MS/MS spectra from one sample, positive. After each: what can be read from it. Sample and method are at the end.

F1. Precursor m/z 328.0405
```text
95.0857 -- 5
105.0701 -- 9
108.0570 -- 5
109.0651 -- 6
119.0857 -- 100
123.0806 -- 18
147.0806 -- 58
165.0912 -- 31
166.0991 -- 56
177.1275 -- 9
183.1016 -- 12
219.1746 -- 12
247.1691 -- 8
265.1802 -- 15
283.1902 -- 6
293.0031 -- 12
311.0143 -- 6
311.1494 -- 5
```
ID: Tentative formulas, best first: C14H15ClNO4S+ (71% of fragment height). Precursor loses H2O + NH3 to 293.0031. Small ions: 123.0806 C8H11O+, 119.0857 C9H11+, 109.0651 C7H9O+, 105.0701 C8H9+, 95.0857 C7H11+. It comes off at 413 s.

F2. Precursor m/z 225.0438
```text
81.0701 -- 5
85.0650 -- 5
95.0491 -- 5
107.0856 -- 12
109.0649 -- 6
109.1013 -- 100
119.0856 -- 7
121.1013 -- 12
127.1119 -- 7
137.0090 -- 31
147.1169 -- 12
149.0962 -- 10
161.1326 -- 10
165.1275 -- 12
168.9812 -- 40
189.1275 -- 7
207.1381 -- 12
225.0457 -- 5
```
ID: Precursor loses C4H8 to 168.9812. Small ions: 109.0649 C7H9O+, 81.0701 C6H9+. It comes off at 414 s.

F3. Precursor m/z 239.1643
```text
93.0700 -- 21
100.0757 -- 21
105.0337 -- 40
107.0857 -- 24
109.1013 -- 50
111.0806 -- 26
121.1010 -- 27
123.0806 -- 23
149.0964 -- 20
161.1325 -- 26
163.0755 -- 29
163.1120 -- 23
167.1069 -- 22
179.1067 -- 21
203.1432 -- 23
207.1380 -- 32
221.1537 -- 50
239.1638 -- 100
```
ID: Composition C14H23O3+; not identified further. This scan alone may not settle the call. It comes off at 416 s.
Peak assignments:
- 93.0700 C7H9+
- 105.0337 C7H5O+
- 107.0857 C8H11+
- 109.1013 C8H13+
- 111.0806 C7H11O+
- 121.1010 C9H13+
- 123.0806 C8H11O+
- 149.0964 C10H13O+ (loss of C4H10O2)
- 161.1325 C12H17+ (loss of C2H6O3)
- 163.1120 C11H15O+ (loss of C3H8O2)
- 167.1069 C10H15O2+ (loss of C4H8O)
- 179.1067 C11H15O2+ (loss of C3H8O)
- 203.1432 C14H19O+ (loss of 2 H2O)
- 207.1380 C13H19O2+ (loss of CH4O)
- 221.1537 C14H21O2+ (loss of H2O)
- 239.1638 C14H23O3+ precursor

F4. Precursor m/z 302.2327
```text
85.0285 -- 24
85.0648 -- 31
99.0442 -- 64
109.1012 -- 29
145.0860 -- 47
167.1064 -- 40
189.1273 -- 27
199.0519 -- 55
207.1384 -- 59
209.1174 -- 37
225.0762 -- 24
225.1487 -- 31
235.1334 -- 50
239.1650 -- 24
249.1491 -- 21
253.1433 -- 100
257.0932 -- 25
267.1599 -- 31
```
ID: Best ion formula, uncertain: C16H32NO4+. This scan alone may not settle the call. It comes off at 417 s.
Peak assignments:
- 85.0285 C4H5O2+
- 85.0648 C5H9O+
- 99.0442 C5H7O2+
- 109.1012 C8H13+
- 145.0860 C7H13O3+
- 189.1273 C13H17O+
- 207.1384 C13H19O2+ (loss of C3H13NO2)
- 225.1487 C13H21O3+ (loss of C3H11NO)
- 239.1650 C14H23O3+ (loss of C2H9NO)

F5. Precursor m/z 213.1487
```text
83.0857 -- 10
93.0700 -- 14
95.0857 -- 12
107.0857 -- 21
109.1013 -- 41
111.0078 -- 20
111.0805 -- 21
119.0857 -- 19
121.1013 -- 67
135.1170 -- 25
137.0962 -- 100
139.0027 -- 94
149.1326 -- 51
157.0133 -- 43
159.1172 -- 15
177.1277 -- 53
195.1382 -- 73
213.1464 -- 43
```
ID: C12H21O3+; most likely C12H20O3 as [M+H]+. No structure assigned. It comes off at 419 s.
Peak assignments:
- 83.0857 C6H11+
- 93.0700 C7H9+
- 95.0857 C7H11+
- 107.0857 C8H11+
- 109.1013 C8H13+
- 111.0805 C7H11O+
- 119.0857 C9H11+ (loss of C3H10O3)
- 121.1013 C9H13+ (loss of C3H8O3)
- 135.1170 C10H15+ (loss of C2H6O3)
- 137.0962 C9H13O+ (loss of C3H8O2)
- 149.1326 C11H17+ (loss of CH2O2 + H2O)
- 159.1172 C12H15+ (loss of 3 H2O)
- 177.1277 C12H17O+ (loss of 2 H2O)
- 195.1382 C12H19O2+ (loss of H2O)
- 213.1464 C12H21O3+ precursor

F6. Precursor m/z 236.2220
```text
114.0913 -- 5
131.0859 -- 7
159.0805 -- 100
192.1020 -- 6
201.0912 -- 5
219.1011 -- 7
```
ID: No annotation. It comes off at 423 s.

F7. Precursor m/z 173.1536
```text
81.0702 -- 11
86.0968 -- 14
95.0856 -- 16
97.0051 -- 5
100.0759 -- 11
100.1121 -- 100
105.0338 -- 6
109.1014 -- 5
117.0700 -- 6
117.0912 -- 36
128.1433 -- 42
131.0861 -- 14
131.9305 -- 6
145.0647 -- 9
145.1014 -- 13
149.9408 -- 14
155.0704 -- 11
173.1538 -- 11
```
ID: Precursor loses C4H8 to 117.0912. Small ions: 128.1433 C8H18N+, 117.0912 C6H13O2+, 100.1121 C6H14N+, 100.0759 C5H10NO+. It comes off at 424 s.

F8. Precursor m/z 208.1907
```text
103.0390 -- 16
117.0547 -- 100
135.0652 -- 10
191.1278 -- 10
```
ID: Best ion formula, uncertain: C10H26NO3+. This scan alone may not settle the call. Much of the strong signal is not assigned to this ion. It comes off at 424 s.

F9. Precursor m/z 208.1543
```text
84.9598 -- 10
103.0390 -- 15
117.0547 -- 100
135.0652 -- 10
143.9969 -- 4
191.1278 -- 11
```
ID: C9H22NO4+; most likely C9H18O4 as [M+NH4]+. No structure assigned. Much of the strong signal is not assigned to this ion. It comes off at 426 s.

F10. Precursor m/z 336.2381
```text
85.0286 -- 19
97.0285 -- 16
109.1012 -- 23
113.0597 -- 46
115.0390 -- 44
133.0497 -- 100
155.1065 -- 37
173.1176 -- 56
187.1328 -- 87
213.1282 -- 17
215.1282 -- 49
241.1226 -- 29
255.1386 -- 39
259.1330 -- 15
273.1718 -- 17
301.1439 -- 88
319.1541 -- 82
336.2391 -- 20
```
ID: C16H34NO6+; most likely C16H30O6 as [M+NH4]+. No structure assigned. This scan alone may not settle the call. It comes off at 427 s.
Peak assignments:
- 85.0286 C4H5O2+
- 97.0285 C5H5O2+
- 109.1012 C8H13+
- 113.0597 C6H9O2+
- 115.0390 C5H7O3+
- 133.0497 C5H9O4+
- 155.1065 C9H15O2+
- 173.1176 C9H17O3+
- 187.1328 C10H19O3+
- 336.2391 C16H34NO6+ precursor

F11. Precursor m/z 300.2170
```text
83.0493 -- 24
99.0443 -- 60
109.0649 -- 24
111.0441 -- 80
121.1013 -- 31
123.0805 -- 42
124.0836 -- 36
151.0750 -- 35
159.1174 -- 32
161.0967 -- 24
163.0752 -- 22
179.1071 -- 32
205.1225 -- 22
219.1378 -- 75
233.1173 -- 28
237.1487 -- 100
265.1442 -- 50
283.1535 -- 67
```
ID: C16H30NO4+; most likely C16H26O4 as [M+NH4]+. No structure assigned. It comes off at 428 s.
Peak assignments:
- 83.0493 C5H7O+
- 99.0443 C5H7O2+
- 109.0649 C7H9O+
- 111.0441 C6H7O2+
- 121.1013 C9H13+
- 123.0805 C8H11O+
- 151.0750 C9H11O2+
- 159.1174 C12H15+
- 161.0967 C11H13O+
- 163.0752 C10H11O2+
- 205.1225 C13H17O2+ (loss of C3H13NO2)
- 219.1378 C14H19O2+ (loss of C2H11NO2)
- 237.1487 C14H21O3+ (loss of C2H9NO)

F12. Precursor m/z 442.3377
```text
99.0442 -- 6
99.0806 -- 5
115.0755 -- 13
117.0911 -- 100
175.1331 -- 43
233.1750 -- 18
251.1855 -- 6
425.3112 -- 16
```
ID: Likely PPG (7), CC(O)COC(C)COC(C)COC(C)COC(C)COC(C)COC(C)CO (C21H44O8, [M+NH4]+). It comes off at 430 s.
Structure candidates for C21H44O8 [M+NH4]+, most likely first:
- PPG (7), CC(O)COC(C)COC(C)COC(C)COC(C)COC(C)COC(C)CO, p=0.76
- CC(O)COCC(C)OCC(C)OCC(C)OCC(C)OCC(C)OCC(C)O, p=0.04
- none of these, p=0.20
Peak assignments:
- 99.0442 C5H7O2+
- 99.0806 C6H11O+
- 115.0755 C6H11O2+
- 117.0911 C6H13O2+
- 175.1331 C9H19O3+
- 233.1750 C12H25O4+
- 251.1855 C12H27O5+
- 425.3112 C21H45O8+ (loss of NH3)

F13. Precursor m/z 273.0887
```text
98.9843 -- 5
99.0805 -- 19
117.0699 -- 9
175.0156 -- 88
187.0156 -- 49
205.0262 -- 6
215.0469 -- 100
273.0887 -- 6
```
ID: Best ion formula, uncertain: C12H18O5P+. It comes off at 430 s.
Peak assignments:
- 98.9843 H4O4P+
- 99.0805 C6H11O+
- 117.0699 C9H9+
- 175.0156 C6H8O4P+ (loss of C6H10O)
- 187.0156 C7H8O4P+ (loss of C5H10O)
- 205.0262 C7H10O5P+ (loss of C5H8)
- 215.0469 C9H12O4P+ (loss of C3H6O)
- 273.0887 C12H18O5P+ precursor

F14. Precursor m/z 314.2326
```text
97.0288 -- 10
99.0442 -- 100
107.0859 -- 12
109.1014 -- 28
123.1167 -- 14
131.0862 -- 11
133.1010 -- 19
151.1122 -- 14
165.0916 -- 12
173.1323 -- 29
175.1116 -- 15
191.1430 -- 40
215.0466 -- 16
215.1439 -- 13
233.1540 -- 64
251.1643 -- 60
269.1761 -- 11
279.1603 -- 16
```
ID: C17H32NO4+; most likely C17H28O4 as [M+NH4]+. No structure assigned. It comes off at 434 s.
Peak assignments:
- 97.0288 C5H5O2+
- 99.0442 C5H7O2+
- 107.0859 C8H11+
- 109.1014 C8H13+
- 123.1167 C9H15+
- 131.0862 C10H11+
- 133.1010 C10H13+
- 151.1122 C10H15O+
- 165.0916 C10H13O2+
- 215.1439 C15H19O+ (loss of C2H13NO3)
- 233.1540 C15H21O2+ (loss of C2H11NO2)
- 251.1643 C15H23O3+ (loss of C2H9NO)

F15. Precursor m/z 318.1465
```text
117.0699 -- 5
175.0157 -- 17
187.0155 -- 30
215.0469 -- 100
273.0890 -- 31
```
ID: Tentative formulas, best first: C14H25NO5P+ (95% of fragment height); C19H21NNaO2+ (95% of fragment height). The first would be C14H24NO5P as [M+H]+. Assuming C14H25NO5P+: peaks explained: 273.0890 C12H18O5P+, 215.0469 C9H12O4P+, 187.0155 C7H8O4P+, 175.0157 C6H8O4P+, 117.0699 C9H9+. Precursor loses C2H7N to 273.0890. It comes off at 436 s.

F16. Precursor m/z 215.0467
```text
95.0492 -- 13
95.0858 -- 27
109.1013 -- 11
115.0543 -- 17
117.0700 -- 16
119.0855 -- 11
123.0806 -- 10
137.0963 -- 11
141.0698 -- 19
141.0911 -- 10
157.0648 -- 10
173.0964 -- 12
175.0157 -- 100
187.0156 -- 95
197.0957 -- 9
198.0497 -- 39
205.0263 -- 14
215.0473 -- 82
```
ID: C9H12O4P+; most likely C9H11O4P as [M+H]+. No structure assigned. This scan alone may not settle the call. It comes off at 437 s.
Peak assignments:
- 95.0492 C6H7O+
- 95.0858 C7H11+
- 115.0543 C9H7+ (loss of H5O4P)
- 117.0700 C9H9+ (loss of H3PO4)
- 119.0855 C9H11+ (loss of HO4P)
- 123.0806 C8H11O+ (loss of CHO3P)
- 175.0157 C6H8O4P+ (loss of C3H4)
- 187.0156 C7H8O4P+ (loss of C2H4)
- 215.0473 C9H12O4P+ precursor

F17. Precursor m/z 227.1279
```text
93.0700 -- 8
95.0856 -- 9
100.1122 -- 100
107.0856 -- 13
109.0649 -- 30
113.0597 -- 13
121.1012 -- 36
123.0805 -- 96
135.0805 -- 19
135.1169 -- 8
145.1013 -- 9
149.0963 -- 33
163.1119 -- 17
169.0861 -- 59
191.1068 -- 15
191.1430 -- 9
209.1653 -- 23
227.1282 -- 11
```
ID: C12H19O4+; most likely C12H18O4 as [M+H]+. No structure assigned. It comes off at 440 s.
Peak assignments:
- 93.0700 C7H9+
- 95.0856 C7H11+
- 107.0856 C8H11+
- 109.0649 C7H9O+
- 113.0597 C6H9O2+
- 121.1012 C9H13+
- 123.0805 C8H11O+
- 135.0805 C9H11O+ (loss of C3H8O3)
- 135.1169 C10H15+ (loss of C2H4O4)
- 145.1013 C11H13+ (loss of CH6O4)
- 149.0963 C10H13O+ (loss of C2H6O3)
- 163.1119 C11H15O+ (loss of CH2O2 + H2O)
- 169.0861 C9H13O3+ (loss of C3H6O)
- 191.1068 C12H15O2+ (loss of 2 H2O)
- 227.1282 C12H19O4+ precursor

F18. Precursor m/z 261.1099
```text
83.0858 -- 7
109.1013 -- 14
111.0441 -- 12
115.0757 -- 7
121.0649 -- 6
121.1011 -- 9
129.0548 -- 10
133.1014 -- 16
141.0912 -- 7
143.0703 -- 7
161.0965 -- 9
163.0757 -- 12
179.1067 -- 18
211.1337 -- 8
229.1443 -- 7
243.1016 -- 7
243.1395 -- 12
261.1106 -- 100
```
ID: C13H18NaO4+; most likely C13H18O4 as [M+Na]+. No structure assigned. This scan alone may not settle the call. It comes off at 443 s.
Peak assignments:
- 83.0858 C6H11+
- 109.1013 C8H13+
- 111.0441 C6H7O2+
- 115.0757 C6H11O2+
- 121.0649 C8H9O+
- 121.1011 C9H13+
- 129.0548 C6H9O3+
- 133.1014 C10H13+
- 141.0912 C8H13O2+
- 143.0703 C7H11O3+
- 161.0965 C11H13O+
- 163.0757 C10H11O2+ (loss of C3H7NaO2)
- 179.1067 C11H15O2+ (loss of C2H3NaO2)
- 261.1106 C13H18NaO4+ precursor

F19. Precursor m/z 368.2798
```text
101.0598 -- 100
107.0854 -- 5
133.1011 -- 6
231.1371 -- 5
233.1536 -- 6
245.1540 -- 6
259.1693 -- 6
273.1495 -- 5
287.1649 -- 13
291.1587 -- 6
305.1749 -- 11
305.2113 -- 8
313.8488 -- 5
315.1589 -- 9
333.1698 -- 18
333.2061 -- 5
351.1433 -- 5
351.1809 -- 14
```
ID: C21H38NO4+; most likely C21H34O4 as [M+NH4]+. No structure assigned. It comes off at 443 s.
Peak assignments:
- 101.0598 C5H9O2+
- 107.0854 C8H11+
- 133.1011 C10H13+
- 305.2113 C19H29O3+ (loss of C2H9NO)

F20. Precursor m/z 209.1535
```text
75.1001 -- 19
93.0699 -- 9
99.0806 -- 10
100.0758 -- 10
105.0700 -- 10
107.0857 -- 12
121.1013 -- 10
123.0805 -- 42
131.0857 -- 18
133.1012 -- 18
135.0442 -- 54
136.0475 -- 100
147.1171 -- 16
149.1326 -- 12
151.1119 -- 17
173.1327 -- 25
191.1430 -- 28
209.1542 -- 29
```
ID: C13H21O2+; most likely C13H20O2 as [M+H]+. No structure assigned. It comes off at 449 s.
Peak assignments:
- 93.0699 C7H9+
- 99.0806 C6H11O+
- 105.0700 C8H9+
- 107.0857 C8H11+
- 121.1013 C9H13+ (loss of C4H8O2)
- 123.0805 C8H11O+ (loss of C5H10O)
- 131.0857 C10H11+ (loss of C3H10O2)
- 133.1012 C10H13+ (loss of C3H8O2)
- 147.1171 C11H15+ (loss of C2H6O2)
- 149.1326 C11H17+ (loss of C2H4O2)
- 151.1119 C10H15O+ (loss of C3H6O)
- 173.1327 C13H17+ (loss of 2 H2O)
- 191.1430 C13H19O+ (loss of H2O)
- 209.1542 C13H21O2+ precursor

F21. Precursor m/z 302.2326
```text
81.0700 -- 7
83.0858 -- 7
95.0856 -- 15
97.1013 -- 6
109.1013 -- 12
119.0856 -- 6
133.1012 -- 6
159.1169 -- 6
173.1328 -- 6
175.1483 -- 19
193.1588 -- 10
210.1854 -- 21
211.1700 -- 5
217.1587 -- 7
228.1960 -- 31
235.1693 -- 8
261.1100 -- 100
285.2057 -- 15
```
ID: Composition C16H32NO4+; not identified further. It comes off at 449 s.
Peak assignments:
- 81.0700 C6H9+
- 83.0858 C6H11+
- 95.0856 C7H11+
- 97.1013 C7H13+
- 109.1013 C8H13+
- 119.0856 C9H11+
- 133.1012 C10H13+
- 159.1169 C12H15+
- 173.1328 C13H17+
- 175.1483 C13H19+
- 193.1588 C13H21O+
- 210.1854 C13H24NO+ (loss of C3H8O3)
- 211.1700 C13H23O2+ (loss of C3H9NO2)
- 217.1587 C15H21O+ (loss of CH11NO3)
- 228.1960 C13H26NO2+ (loss of C3H6O2)
- 235.1693 C15H23O2+ (loss of CH9NO2)
- 285.2057 C16H29O4+ (loss of NH3)

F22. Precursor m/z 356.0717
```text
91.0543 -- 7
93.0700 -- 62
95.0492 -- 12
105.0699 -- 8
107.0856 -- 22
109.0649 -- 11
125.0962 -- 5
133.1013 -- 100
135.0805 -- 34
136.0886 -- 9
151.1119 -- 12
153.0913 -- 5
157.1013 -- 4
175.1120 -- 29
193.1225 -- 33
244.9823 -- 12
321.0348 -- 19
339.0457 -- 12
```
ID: Tentative formulas, best first: C16H19ClNO4S+ (100% of fragment height). Precursor loses NH3 to 339.0457, H2O + NH3 to 321.0348. Small ions: 151.1119 C10H15O+, 135.0805 C9H11O+, 133.1013 C10H13+, 109.0649 C7H9O+, 107.0856 C8H11+, 105.0699 C8H9+, 95.0492 C6H7O+, 93.0700 C7H9+, 91.0543 C7H7+. It comes off at 452 s.

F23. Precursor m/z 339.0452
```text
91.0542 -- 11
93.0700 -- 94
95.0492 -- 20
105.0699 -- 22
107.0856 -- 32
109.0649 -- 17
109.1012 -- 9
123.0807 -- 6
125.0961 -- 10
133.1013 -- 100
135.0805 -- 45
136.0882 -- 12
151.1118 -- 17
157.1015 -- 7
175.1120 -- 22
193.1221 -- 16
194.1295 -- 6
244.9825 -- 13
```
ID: Tentative formulas, best first: C13H16BrN4O2+ (91% of fragment height); C16H16ClO4S+ (93% of fragment height). Small ions: 135.0805 C9H11O+, 133.1013 C10H13+, 125.0961 C8H13O+, 123.0807 C8H11O+, 109.1012 C8H13+, 109.0649 C7H9O+, 107.0856 C8H11+, 105.0699 C8H9+, 95.0492 C6H7O+, 93.0700 C7H9+, 91.0542 C7H7+. It comes off at 452 s.

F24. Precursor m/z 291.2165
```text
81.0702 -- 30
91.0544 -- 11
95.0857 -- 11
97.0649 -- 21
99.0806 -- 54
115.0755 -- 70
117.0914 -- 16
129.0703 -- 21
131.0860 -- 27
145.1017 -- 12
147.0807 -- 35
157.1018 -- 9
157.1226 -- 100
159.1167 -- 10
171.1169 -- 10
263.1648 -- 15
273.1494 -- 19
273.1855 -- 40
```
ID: C15H31O5+; most likely C15H30O5 as [M+H]+. No structure assigned. It comes off at 453 s.
Peak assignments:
- 81.0702 C6H9+
- 91.0544 C7H7+
- 95.0857 C7H11+
- 97.0649 C6H9O+
- 99.0806 C6H11O+
- 115.0755 C6H11O2+
- 117.0914 C6H13O2+
- 129.0703 C10H9+
- 131.0860 C10H11+
- 145.1017 C11H13+
- 147.0807 C10H11O+
- 157.1018 C12H13+
- 157.1226 C9H17O2+
- 159.1167 C12H15+

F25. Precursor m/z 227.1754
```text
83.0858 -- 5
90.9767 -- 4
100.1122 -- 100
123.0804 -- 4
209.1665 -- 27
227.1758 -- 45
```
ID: [M+H]+ of C12H22N2O2; best candidate, uncertain: 1,8-diazacyclotetradecane-2,7-dione, O=C1CCCCC(=O)NCCCCCCN1. It comes off at 453 s.
Structure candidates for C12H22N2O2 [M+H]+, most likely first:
- 1,8-diazacyclotetradecane-2,7-dione, O=C1CCCCC(=O)NCCCCCCN1, p=0.61
- none of these, p=0.39
Peak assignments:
- 83.0858 C6H11+
- 100.1122 C6H14N+
- 123.0804 C8H11O+
- 227.1758 C12H23N2O2+ precursor

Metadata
Source given for the study: environmental samples
Instrument: Q Exactive
Study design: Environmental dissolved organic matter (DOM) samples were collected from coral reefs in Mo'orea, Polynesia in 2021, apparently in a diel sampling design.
Setting: coral reef
Material: reef water dissolved organic matter
Dataset: Moorea2021 Diel PearlJam Recharge
Tags: Coral reefs, DOM
